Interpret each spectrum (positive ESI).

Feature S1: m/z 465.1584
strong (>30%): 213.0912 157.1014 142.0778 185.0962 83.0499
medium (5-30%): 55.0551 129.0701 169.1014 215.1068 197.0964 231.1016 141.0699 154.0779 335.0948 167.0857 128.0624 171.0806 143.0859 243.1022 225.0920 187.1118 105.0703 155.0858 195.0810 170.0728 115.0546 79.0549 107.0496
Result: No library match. Ranked ion formulas (unconfirmed): C23H29O8S+, score 0.68; C17H30NaO13+, score 0.17. If right, neutral C23H28O8S, [M+H]+. Assuming C23H29O8S+: peaks explained: 335.0948 C17H19O5S+, 243.1022 C15H15O3+, 231.1016 C14H15O3+, 225.0920 C15H13O2+, 215.1068 C14H15O2+, 213.0912 C14H13O2+, 197.0964 C14H13O+, 195.0810 C14H11O+, 187.1118 C13H15O+, 185.0962 C13H13O+, 171.0806 C12H11O+, 169.1014 C13H13+, 167.0857 C13H11+, 157.1014 C12H13+, 155.0858 C12H11+, 143.0859 C11H11+, 141.0699 C11H9+, 129.0701 C10H9+, 115.0546 C9H7+, 107.0496 C7H7O+, 105.0703 C8H9+, 83.0499 C5H7O+, 79.0549 C6H7+, 55.0551 C4H7+. Energy setting: 27.5.

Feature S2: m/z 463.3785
strong (>30%): 139.0755 [C8H11O2+] 445.3684 [C29H49O3+ loss of H2O] 57.0708 [C4H9+] 463.3796 [C29H51O4+ precursor] 127.0757 [C7H11O2+]
medium (5-30%): 69.0707 [C5H9+] 71.0864 [C5H11+] 81.0706 [C6H9+] 95.0861 [C7H11+] 125.0600 [C7H9O2+] 83.0862 [C6H11+] 417.3733 [C28H49O2+ loss of CH2O2] 109.0651 [C7H9O+] 55.0551 [C4H7+] 347.3305 177.0907 [C11H13O2+] 319.3003 [C22H39O+] 123.0809 [C8H11O+] 109.1014 [C8H13+] 93.0705 [C7H9+] 85.1020 [C6H13+] 67.0550 [C5H7+] 97.1017 [C7H13+] 107.0858 [C8H11+] 151.0755 [C9H11O2+] 137.0601 [C8H9O2+] 79.0549 [C6H7+] 149.0595 [C9H9O2+]
Result: C29H51O4+; most likely C29H50O4 as [M+H]+. No structure assigned. Energy setting: 27.5.
Candidates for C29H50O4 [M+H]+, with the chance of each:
  Alpha-Tocospiro A, CC(=O)C1(O)C(C)=C(C)C(=O)C12CCC(C)(CCCC(C)CCCC(C)CCCC(C)C)O2: 15%
  CC(=O)C12OC(C)(CCCC(C)CCCC(C)CCCC(C)C)CCC1(O)C(=O)C(C)=C2C: 9%
  CC1=C(CCC(C)(O)CCCC(C)CCCC(C)CCCC(C)C)C(=O)C2(C)OC2(C)C1=O: 5%
  CC1=C(C)C(=O)C2(C)OC(C)(CCCC(C)CCCC(C)CCCC(C)C)CCC2(O)C1=O: 4%
  CC1=C(C)C(=O)C2(CCC(C)(O)CCCC(C)CCCC(C)CCCC(C)C)OC2(C)C1=O: 4%
  not listed: 63%

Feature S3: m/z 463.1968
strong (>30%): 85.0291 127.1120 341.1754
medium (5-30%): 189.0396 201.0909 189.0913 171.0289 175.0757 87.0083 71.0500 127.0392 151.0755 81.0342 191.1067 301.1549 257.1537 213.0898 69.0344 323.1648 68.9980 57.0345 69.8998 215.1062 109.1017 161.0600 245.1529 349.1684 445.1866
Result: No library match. No formula scored well. Losses from the precursor: H2O to 445.1866. By mass alone: 127.1120 C8H15O+, 127.0392 C6H7O3+, 109.1017 C8H13+, 87.0083 C3H3O3+, 85.0291 C4H5O2+, 81.0342 C5H5O+. Energy setting: 27.5.

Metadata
Study organism: Helianthus annuus
Instrument: Q Exactive
Title: Reference metabolome of Helianthus annuus, several tissues, redundant spectra removed
